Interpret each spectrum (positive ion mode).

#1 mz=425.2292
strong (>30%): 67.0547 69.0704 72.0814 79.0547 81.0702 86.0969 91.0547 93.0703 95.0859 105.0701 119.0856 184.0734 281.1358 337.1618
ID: Fragments with one fitting formula: 119.0856 C9H11+, 105.0701 C8H9+, 95.0859 C7H11+, 93.0703 C7H9+, 91.0547 C7H7+, 86.0969 C5H12N+, 81.0702 C6H9+, 79.0547 C6H7+, 72.0814 C4H10N+, 69.0704 C5H9+, 67.0547 C5H7+. Often a marker: 91.0547 (benzyl or tropylium); isomers are possible. Elutes at 2.8 min.

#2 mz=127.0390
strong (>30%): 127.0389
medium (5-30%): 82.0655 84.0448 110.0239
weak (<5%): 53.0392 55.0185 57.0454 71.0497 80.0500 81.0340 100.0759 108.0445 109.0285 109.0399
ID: Ion formula probably C6H7O3+. Elutes at 2.8 min.

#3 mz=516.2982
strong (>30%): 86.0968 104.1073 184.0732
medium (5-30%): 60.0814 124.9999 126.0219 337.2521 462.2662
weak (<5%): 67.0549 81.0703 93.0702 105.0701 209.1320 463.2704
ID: Fragments with one fitting formula: 104.1073 C5H14NO+, 86.0968 C5H12N+, 60.0814 C3H10N+. Often a marker: 104.1073 (choline); isomers are possible. Elutes at 2.8 min.

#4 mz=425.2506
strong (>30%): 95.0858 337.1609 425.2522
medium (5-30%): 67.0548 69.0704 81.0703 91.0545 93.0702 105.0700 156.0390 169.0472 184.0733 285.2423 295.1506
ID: Fragments with one fitting formula: 105.0700 C8H9+, 95.0858 C7H11+, 93.0702 C7H9+, 91.0545 C7H7+, 81.0703 C6H9+, 69.0704 C5H9+, 67.0548 C5H7+. Often a marker: 91.0545 (benzyl or tropylium); isomers are possible. Elutes at 2.8 min.

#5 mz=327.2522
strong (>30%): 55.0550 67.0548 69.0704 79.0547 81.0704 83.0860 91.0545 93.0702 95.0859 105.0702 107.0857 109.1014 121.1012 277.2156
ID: Likely formula C19H34O4 ([M+H]+, ion C19H35O4+). Class: Fatty Acyls. Elutes at 2.8 min.
Annotated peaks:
- 55.0550: C4H7+
- 67.0548: C5H7+
- 69.0704: C5H9+
- 79.0547: C6H7+
- 81.0704: C6H9+
- 83.0860: C6H11+
- 91.0545: C7H7+
- 93.0702: C7H9+
- 95.0859: C7H11+
- 105.0702: C8H9+
- 107.0857: C8H11+
- 109.1014: C8H13+
- 121.1012: C9H13+
- 277.2156: C18H29O2+ (loss of CH6O2)

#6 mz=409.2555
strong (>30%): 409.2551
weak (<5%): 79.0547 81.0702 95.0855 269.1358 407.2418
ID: Composition C21H38NaO6+; not identified further. This ion alone may not settle the call. Elutes at 2.8 min.

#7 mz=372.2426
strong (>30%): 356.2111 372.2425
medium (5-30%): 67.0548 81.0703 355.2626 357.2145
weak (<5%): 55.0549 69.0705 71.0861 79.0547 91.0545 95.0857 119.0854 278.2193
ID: Composition C25H30N3+; not identified further. Elutes at 2.8 min.

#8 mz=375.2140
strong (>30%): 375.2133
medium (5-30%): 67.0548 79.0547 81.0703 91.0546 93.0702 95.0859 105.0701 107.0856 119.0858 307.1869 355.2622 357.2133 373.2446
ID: Ion formula probably C20H32NaO5+. Elutes at 2.8 min.
Candidates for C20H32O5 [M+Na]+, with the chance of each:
- Thromboxane A2, CCCCCC(O)C=CC1OC2CC(O2)C1CC=CCCCC(=O)O 0.06
- CC1CCC2C(C)(CO)C(O)CCC2(C)C12CCC1(COC(=O)C1)O2 0.04
- other 0.90
Annotated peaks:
- 67.0548: C5H7+
- 79.0547: C6H7+
- 81.0703: C6H9+
- 91.0546: C7H7+
- 93.0702: C7H9+
- 95.0859: C7H11+
- 105.0701: C8H9+
- 107.0856: C8H11+
- 119.0858: C9H11+
- 375.2133: C20H32NaO5+ (precursor)

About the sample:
Source: Mus musculus
Mass spectrometer: Q Exactive Plus
Material: oesophagus
Health: healthy
Treatment: uninfected, no treatment
Time: 17 days after infection
Method: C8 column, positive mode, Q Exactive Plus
Strain: C3H/HeJ
Dataset: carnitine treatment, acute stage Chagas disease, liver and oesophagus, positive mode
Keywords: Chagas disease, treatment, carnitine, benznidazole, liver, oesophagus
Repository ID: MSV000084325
